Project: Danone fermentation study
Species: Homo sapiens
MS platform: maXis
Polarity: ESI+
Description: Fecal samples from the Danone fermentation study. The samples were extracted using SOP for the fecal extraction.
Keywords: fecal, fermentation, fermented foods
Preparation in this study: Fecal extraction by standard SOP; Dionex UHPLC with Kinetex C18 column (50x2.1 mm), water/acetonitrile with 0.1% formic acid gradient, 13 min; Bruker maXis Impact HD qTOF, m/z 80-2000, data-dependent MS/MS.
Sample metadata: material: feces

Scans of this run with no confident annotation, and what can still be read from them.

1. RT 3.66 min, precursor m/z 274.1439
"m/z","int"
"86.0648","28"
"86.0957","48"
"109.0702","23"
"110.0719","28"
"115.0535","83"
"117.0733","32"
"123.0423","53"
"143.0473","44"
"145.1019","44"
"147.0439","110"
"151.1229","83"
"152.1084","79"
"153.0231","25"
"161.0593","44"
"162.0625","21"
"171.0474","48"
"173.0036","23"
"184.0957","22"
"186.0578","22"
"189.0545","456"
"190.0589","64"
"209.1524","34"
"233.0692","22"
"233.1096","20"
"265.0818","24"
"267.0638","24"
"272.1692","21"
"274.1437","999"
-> Ion C16H20NO3+, likely [M+H]+ of C16H19NO3; structure open.
Ranked candidates for C16H19NO3 [M+H]+: O=C(C=CC=Cc1ccc(O)c(O)c1)N1CCCCC1 (19%); not listed (81%)
Annotated peaks: 274.1437 = precursor; 189.0545 = C11H9O3+ (loss of C5H11N); 161.0593 = C10H9O2+; 147.0439 = C9H7O2+; 145.1019 = C11H13+; 115.0535 = C9H7+; 86.0957 = C5H12N+

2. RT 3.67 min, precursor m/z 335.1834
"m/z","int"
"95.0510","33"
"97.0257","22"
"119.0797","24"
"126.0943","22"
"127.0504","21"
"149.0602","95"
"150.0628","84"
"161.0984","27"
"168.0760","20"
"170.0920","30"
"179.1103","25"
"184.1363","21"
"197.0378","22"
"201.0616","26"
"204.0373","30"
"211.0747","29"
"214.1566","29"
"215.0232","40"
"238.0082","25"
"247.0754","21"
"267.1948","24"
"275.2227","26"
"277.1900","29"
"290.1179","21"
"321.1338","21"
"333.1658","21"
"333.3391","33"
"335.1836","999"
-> Best ion formula, uncertain: C17H28NaO5+. This ion alone may not settle the call.

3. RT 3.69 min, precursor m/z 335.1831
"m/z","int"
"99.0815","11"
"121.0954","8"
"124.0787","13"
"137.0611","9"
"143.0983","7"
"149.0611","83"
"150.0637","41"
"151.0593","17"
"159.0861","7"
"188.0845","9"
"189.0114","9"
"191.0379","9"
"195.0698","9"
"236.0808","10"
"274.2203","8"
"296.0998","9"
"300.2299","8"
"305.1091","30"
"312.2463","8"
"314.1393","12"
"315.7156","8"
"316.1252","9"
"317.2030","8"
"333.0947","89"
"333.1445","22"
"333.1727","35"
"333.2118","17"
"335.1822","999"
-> Composition C17H28NaO5+; not identified further. This ion alone may not settle the call.

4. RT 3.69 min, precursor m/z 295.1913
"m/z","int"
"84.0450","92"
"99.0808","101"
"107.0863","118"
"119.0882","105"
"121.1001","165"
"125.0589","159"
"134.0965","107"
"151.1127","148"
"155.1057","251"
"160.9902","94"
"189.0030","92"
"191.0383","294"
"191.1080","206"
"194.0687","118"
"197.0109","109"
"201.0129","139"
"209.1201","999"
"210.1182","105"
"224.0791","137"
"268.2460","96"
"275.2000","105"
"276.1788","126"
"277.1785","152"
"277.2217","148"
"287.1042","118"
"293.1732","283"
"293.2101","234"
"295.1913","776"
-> Composition C17H27O4+; not identified further. A better scan would help confirm this.

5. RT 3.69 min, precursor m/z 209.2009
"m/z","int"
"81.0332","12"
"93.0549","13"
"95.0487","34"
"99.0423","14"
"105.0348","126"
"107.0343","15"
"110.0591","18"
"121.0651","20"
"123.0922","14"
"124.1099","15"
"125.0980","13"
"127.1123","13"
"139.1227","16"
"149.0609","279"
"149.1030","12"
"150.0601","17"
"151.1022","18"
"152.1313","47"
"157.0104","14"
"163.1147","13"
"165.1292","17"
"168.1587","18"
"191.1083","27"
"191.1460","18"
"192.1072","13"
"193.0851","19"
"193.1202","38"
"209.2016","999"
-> Best ion formula, uncertain: C13H25N2+. A better scan would help confirm this.

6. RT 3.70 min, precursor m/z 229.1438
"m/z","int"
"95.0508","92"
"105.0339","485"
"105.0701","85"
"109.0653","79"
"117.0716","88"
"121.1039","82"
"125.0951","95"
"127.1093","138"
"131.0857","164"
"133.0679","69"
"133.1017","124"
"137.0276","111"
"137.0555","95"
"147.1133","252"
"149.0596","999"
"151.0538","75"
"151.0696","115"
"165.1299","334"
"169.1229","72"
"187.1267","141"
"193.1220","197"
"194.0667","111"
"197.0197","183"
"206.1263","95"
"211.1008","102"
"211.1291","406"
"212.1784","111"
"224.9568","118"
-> Composition C12H21O4+; not identified further. Some main peaks are unassigned, so the spectrum may be mixed.

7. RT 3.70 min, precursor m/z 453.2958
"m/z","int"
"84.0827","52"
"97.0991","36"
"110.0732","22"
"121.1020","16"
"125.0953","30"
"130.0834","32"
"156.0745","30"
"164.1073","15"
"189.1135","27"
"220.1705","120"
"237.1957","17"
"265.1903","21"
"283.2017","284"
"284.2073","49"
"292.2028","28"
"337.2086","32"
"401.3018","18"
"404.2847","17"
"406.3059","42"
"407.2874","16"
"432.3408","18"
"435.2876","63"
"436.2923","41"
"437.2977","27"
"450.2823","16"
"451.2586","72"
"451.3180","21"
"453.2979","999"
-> Best ion formula, uncertain: C24H41N2O6+.
Annotated peaks: 453.2979 = precursor; 436.2923 = C24H40N2O5+•; 435.2876 = C24H39N2O5+ (loss of H2O); 283.2017 = C15H27N2O3+; 265.1903 = C15H25N2O2+; 237.1957 = C14H25N2O+; 220.1705 = C14H22NO+; 164.1073 = C10H14NO+; 125.0953 = C8H13O+; 121.1020 = C9H13+

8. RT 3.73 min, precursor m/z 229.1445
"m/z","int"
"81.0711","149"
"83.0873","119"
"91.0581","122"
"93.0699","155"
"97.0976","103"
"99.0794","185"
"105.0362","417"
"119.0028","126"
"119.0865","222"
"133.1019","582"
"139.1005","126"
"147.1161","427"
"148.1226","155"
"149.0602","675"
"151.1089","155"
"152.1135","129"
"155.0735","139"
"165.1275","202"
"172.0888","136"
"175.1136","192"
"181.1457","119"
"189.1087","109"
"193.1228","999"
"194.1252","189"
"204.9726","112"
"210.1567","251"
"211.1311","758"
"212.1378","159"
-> Composition C12H21O4+; not identified further. A better scan would help confirm this.

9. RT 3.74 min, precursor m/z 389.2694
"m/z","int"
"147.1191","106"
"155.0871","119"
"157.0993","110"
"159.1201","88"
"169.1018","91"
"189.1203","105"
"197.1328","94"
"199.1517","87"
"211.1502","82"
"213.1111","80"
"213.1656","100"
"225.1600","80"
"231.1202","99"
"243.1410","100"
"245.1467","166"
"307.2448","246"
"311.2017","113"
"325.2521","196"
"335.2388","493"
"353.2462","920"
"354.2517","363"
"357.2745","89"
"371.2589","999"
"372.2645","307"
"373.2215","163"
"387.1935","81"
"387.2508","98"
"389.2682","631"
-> Composition C24H37O4+; not identified further. Possibly formed in the source.

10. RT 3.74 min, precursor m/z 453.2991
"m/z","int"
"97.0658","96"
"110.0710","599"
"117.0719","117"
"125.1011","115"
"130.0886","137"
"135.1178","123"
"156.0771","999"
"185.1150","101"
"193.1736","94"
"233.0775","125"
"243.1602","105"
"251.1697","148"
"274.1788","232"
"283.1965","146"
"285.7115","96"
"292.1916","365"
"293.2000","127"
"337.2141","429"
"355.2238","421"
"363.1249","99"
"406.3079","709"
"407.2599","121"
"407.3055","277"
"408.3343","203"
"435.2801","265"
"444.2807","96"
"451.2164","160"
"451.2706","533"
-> Low-mass fragments fit 156.0771 C6H10N3O2+, 110.0710 C5H8N3+. Commonly read as 110.0710 (histidine immonium), though other structures fit.

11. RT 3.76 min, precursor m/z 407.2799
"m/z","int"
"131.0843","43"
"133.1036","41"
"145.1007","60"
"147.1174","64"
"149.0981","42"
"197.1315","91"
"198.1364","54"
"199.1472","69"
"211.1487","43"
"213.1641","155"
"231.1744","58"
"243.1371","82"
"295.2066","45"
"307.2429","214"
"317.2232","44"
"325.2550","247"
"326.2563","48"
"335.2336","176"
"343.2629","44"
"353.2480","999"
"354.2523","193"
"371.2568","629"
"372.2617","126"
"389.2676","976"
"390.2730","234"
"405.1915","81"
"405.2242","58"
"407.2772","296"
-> [M+H]+ of C24H38O5; best candidate, uncertain: 3-alpha-7-beta-12-keto, CC(CCC(=O)O)C1CCC2C3C(O)CC4CC(O)CCC4(C)C3CC(=O)C12C. Likely class: Steroids and steroid derivatives.
Ranked candidates for C24H38O5 [M+H]+: 3-alpha-7-beta-12-keto, CC(CCC(=O)O)C1CCC2C3C(O)CC4CC(O)CCC4(C)C3CC(=O)C12C (56%); 3alpha,12beta-Dihydroxy-11-oxo-5beta-cholan-24-oic Acid, CC(CCC(=O)O)C1CCC2C3CCC4CC(O)CCC4(C)C3C(=O)C(O)C12C (5%); CC(CCC(=O)O)C1CC(=O)C2C3CCC4CC(O)CCC4(C)C3CC(O)C12C (4%); not listed (35%)
Annotated peaks: 407.2772 = precursor; 389.2676 = C24H37O4+ (loss of H2O); 371.2568 = C24H35O3+ (loss of 2 H2O); 353.2480 = C24H33O2+ (loss of 3 H2O); 343.2629 = C23H35O2+ (loss of CH2O2 + H2O); 307.2429 = C23H31+; 295.2066 = C21H27O+; 231.1744 = C16H23O+; 213.1641 = C16H21+; 211.1487 = C16H19+; 147.1174 = C11H15+; 145.1007 = C11H13+

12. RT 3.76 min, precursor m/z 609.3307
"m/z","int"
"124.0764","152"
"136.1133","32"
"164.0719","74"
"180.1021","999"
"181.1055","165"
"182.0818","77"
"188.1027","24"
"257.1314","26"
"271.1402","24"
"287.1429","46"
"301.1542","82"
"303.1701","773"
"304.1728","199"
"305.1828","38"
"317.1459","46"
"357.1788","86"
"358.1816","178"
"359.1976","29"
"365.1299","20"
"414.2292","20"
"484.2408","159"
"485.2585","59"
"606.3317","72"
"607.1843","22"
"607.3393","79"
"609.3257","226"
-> Ion C33H45N4O7+, likely [M+H]+ of C33H44N4O7; structure open.
Ranked candidates for C33H44N4O7 [M+H]+: CCC1=C(C)C(Cc2[nH]c(Cc3[nH]c(CC4NC(=O)C(C)=C4CCO)c(C)c3CCC(=O)O)c(CCC(=O)O)c2C)NC1=O (30%); CC=C1C(=O)NC(Cc2[nH]c(Cc3[nH]c(=CC4NC(=O)C(C)C4CC)c(=CO)c3CCC(=O)O)c(CCC(=O)O)c2C)C1C (4%); CCC1C(=O)NC(Cc2[nH]c(Cc3[nH]c(C=C4NC(=O)C(C)C4CC)c(C)c3CCC(=O)O)c(CCC(=O)O)c2C)C1=CO (4%); not listed (62%)
Annotated peaks: 609.3257 = precursor; 358.1816 = C24H24NO2+; 317.1459 = C12H21N4O6+; 303.1701 = C17H23N2O3+; 301.1542 = C17H21N2O3+; 287.1429 = C21H19O+; 182.0818 = C9H12NO3+; 180.1021 = C10H14NO2+; 124.0764 = C7H10NO+

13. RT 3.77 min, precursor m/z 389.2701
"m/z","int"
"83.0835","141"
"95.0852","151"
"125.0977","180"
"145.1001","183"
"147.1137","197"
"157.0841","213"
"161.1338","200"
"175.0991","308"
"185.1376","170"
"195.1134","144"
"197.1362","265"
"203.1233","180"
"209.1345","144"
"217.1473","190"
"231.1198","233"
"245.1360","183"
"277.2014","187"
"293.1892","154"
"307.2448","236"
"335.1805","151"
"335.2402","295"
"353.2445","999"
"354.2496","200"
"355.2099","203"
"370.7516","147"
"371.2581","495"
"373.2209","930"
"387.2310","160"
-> Composition C24H37O4+; not identified further. A better scan would help confirm this. Some main peaks are unassigned, so the spectrum may be mixed.

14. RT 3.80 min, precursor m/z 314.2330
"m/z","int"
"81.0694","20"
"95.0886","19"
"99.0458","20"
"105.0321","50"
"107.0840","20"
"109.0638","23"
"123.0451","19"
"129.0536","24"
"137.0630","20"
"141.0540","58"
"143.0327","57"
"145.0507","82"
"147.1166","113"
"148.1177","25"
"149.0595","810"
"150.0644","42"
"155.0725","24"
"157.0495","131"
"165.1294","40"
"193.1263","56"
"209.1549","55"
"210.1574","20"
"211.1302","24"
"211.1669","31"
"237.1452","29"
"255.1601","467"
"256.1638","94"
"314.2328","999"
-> Mass differences fit C3H9N to 255.1601.

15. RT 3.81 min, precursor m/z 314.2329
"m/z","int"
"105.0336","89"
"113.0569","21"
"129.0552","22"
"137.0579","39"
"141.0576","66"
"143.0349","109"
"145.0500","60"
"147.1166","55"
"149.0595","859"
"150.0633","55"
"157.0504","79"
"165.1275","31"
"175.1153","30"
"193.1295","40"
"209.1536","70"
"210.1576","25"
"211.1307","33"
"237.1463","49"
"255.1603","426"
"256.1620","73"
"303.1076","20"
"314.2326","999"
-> Best ion formula, uncertain: C17H32NO4+.
Annotated peaks: 314.2326 = precursor; 255.1603 = C14H23O4+ (loss of C3H9N); 209.1536 = C13H21O2+; 157.0504 = C7H9O4+; 149.0595 = C9H9O2+; 147.1166 = C11H15+; 145.0500 = C6H9O4+; 143.0349 = C6H7O4+; 105.0336 = C7H5O+
